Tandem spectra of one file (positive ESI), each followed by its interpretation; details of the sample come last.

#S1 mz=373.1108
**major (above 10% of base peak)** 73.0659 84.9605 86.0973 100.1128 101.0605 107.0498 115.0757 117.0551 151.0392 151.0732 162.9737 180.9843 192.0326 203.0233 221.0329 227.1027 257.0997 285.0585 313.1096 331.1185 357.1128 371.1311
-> Fragments with one fitting formula: 107.0498 C7H7O+, 101.0605 C5H9O2+, 86.0973 C5H12N+. tR 208 s.

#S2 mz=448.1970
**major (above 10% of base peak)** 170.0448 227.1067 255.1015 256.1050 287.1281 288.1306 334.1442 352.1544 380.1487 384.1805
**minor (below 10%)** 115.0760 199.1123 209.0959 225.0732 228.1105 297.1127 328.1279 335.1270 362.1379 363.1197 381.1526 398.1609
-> Fragments with one fitting formula: 115.0760 C6H11O2+. tR 208 s.

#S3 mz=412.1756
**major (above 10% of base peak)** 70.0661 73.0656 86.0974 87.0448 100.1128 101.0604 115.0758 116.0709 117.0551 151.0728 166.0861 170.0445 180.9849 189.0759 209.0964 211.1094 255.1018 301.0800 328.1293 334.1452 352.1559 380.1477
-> Losses from the precursor: C2H4O2 to 352.1559, C8H13NO5 to 209.0964. Ion formula probably C23H26NO6+. Another ion of the same compound would help confirm this. tR 208 s.

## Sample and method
Organism: Fusarium fujikuroi
Instrument: Q Exactive
Material: culture extract
Medium: low-nitrogen ICI medium (6 mM NH4NO3)
Treatment: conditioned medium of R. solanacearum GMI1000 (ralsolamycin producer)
Dataset: Fusarium
Tags: Co-Culture 10% ICI 100% ICI
MassIVE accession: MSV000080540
